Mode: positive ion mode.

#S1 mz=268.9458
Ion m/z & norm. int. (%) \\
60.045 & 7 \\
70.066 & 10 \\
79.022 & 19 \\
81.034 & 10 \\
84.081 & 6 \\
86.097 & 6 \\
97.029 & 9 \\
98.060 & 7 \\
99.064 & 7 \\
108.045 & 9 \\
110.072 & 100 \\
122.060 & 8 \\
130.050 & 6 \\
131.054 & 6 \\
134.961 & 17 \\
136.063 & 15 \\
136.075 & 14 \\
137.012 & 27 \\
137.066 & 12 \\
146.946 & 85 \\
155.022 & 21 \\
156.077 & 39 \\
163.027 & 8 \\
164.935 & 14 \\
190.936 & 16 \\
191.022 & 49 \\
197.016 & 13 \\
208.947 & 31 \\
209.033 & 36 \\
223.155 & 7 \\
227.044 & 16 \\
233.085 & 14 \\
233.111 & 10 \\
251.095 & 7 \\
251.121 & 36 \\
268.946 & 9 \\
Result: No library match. No formula scored well. It comes off at 0.3 min.

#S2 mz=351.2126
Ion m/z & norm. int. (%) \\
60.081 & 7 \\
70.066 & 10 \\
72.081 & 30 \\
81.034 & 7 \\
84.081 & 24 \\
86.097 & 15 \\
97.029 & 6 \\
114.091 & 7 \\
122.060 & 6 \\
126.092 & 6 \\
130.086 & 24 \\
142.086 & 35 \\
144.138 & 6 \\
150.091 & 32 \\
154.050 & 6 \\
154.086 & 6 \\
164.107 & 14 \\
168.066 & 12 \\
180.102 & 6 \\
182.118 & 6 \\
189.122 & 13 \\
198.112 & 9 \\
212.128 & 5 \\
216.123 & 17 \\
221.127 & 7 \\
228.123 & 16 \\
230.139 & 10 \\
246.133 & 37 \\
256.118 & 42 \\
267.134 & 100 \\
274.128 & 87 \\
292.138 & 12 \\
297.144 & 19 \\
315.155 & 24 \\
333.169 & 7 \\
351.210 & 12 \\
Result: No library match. Formula candidates: C15H31N2O7+ (score 0.28, explains 80%). Low-mass fragments fit 150.091 C9H12NO+, 144.138 C8H18NO+, 142.086 C7H12NO2+, 130.086 C6H12NO2+, 126.092 C7H12NO+, 122.060 C7H8NO+, 114.091 C6H12NO+, 97.029 C5H5O2+, 86.097 C5H12N+, 84.081 C5H10N+, 81.034 C5H5O+, 72.081 C4H10N+, 70.066 C4H8N+. Commonly read as 84.081 (lysine or pipecolate immonium), though other structures fit. It comes off at 0.3 min.

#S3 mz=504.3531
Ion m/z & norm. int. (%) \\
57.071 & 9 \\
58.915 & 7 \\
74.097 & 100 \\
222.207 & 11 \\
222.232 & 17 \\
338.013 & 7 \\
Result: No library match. Formula candidates: C26H50NO8+ (score 0.15, explains 39%). Low-mass fragments fit 74.097 C4H12N+. It comes off at 4.6 min.

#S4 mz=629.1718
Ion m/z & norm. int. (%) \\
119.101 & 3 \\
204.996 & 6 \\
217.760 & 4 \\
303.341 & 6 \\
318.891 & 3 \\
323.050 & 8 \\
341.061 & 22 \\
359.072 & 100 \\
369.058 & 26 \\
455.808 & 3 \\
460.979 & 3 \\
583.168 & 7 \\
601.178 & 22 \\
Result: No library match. Formula candidates: C24H35N2NaO14P+ (score 0.11, explains 71%). Neutral losses: CO to 601.178. It comes off at 1.0 min.

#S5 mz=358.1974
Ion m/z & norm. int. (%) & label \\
70.066 & 17 & C4H8N+ \\
86.097 & 100 & C5H12N+ \\
116.071 & 63 & C5H10NO2+ \\
126.037 & 5 &  \\
222.175 & 23 &  \\
Result: Likely formula C16H27N3O6 ([M+H]+, ion C16H28N3O6+). It comes off at 2.0 min.
Structure candidates for C16H27N3O6 [M+H]+, most likely first: Ile-Glu-Pro, CCC(C)C(N)C(=O)NC(CCC(=O)O)C(=O)N1CCCC1C(=O)O 33% | Leu-Glu-Pro, CC(C)CC(N)C(=O)NC(CCC(=O)O)C(=O)N1CCCC1C(=O)O 16% | something else 51%

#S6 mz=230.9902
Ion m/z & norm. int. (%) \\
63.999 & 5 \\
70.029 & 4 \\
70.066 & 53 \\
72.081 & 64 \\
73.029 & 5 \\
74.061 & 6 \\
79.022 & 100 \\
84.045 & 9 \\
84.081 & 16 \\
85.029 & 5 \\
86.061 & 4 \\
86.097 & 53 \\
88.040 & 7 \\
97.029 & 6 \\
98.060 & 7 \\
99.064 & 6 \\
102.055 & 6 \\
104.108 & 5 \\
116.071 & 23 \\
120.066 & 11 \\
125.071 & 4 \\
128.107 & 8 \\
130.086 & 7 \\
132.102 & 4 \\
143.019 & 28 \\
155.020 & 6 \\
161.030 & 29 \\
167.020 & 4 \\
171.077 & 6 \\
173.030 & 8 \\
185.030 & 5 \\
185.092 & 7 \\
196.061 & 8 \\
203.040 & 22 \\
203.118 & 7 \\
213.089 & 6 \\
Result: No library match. No formula scored well. It comes off at 0.3 min.

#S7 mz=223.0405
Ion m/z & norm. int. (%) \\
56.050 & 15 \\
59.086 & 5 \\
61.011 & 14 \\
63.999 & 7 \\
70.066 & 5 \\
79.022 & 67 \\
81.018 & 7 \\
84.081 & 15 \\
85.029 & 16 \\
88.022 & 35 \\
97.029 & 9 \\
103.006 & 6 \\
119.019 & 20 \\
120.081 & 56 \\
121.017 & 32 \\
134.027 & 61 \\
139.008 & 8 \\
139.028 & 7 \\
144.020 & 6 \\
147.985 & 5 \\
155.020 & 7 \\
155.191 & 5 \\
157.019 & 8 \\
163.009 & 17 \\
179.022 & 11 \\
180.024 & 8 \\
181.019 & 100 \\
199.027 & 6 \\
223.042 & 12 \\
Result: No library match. No formula scored well. Low-mass fragments fit 97.029 C5H5O2+, 85.029 C4H5O2+, 84.081 C5H10N+, 56.050 C3H6N+. Commonly read as 84.081 (lysine or pipecolate immonium), though other structures fit. It comes off at 0.3 min.

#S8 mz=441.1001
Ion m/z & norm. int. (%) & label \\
61.029 & 6 & C2H5O2+ \\
69.034 & 9 & C4H5O+ \\
81.034 & 6 & C5H5O+ \\
85.029 & 99 & C4H5O2+ \\
91.039 & 5 & C3H7O3+ \\
97.029 & 27 & C5H5O2+ \\
98.985 & 100 & H4O4P+ \\
99.044 & 5 & C5H7O2+ \\
109.029 & 7 & C6H5O2+ \\
127.039 & 39 & C6H7O3+ \\
145.050 & 53 & C6H9O4+ \\
163.060 & 18 & C6H11O5+ \\
225.017 & 5 & C6H10O7P+ \\
261.035 & 5 &  \\
357.108 & 4 &  \\
Result: Likely formula C12H25O15P ([M+H]+, ion C12H26O15P+). It comes off at 0.3 min.

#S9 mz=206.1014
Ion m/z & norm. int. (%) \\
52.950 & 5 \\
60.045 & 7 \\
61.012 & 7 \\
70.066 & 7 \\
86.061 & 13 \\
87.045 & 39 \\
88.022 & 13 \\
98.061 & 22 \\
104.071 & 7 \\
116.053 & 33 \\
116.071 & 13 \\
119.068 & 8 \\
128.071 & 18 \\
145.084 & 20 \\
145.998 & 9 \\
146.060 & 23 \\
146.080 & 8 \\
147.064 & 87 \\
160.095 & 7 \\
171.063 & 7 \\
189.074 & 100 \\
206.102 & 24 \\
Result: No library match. No formula scored well. Neutral losses: NH3 to 189.074. Low-mass fragments fit 128.071 C6H10NO2+, 116.071 C5H10NO2+, 98.061 C5H8NO+, 86.061 C4H8NO+. It comes off at 0.5 min.

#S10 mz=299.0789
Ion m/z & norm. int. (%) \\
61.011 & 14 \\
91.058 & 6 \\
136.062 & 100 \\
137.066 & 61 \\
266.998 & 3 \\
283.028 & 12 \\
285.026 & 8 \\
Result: Tentative composition C14H16KN2O3+. Another ion of the same compound would help confirm this. It comes off at 0.6 min.

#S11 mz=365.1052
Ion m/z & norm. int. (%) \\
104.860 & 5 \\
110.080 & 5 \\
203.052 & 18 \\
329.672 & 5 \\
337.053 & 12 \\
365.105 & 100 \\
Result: Tentative composition C12H22NaO11+. It comes off at 0.8 min.

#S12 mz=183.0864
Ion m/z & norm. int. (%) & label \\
55.055 & 8 & C4H7+ \\
57.034 & 16 & C3H5O+ \\
61.029 & 23 & C2H5O2+ \\
69.034 & 100 & C4H5O+ \\
72.081 & 20 &  \\
73.029 & 9 & C3H5O2+ \\
83.050 & 22 & C5H7O+ \\
84.045 & 17 &  \\
85.029 & 29 & C4H5O2+ \\
87.044 & 10 & C4H7O2+ \\
97.029 & 5 & C5H5O2+ \\
99.044 & 15 & C5H7O2+ \\
104.061 & 4 &  \\
111.044 & 16 & C6H7O2+ \\
116.966 & 9 &  \\
129.055 & 7 & C6H9O3+ \\
130.983 & 10 &  \\
131.983 & 5 &  \\
137.080 & 7 &  \\
138.092 & 10 &  \\
158.975 & 6 &  \\
159.012 & 6 &  \\
160.014 & 16 &  \\
165.066 & 9 &  \\
Result: Tentatively Mannitol, OCC(O)C(O)C(O)C(O)CO or a related isomer (C6H14O6, [M+H]+). It comes off at 0.5 min.
Structure candidates for C6H14O6 [M+H]+, most likely first: Mannitol, OCC(O)C(O)C(O)C(O)CO 67% | 3-[(1S)-1,2-dihydroxyethoxy]butane-1,2,4-triol, OCC(O)OC(CO)C(O)CO 4% | hexane-1,1,2,3,4,6-hexol, OCCC(O)C(O)C(O)C(O)O 4% | hexane-1,1,2,4,5,6-hexol, OCC(O)C(O)CC(O)C(O)O 3% | something else 22%

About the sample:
Organisms in the study include: Botrytis cinerea, Bacillus subtilis
Instrument: Q Exactive HF
Study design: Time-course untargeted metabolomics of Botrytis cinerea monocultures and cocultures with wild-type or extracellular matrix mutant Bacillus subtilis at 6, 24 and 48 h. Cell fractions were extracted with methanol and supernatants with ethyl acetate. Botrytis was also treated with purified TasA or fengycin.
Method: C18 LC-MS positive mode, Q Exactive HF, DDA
Title: Botrytis-Bacillus - Interaction
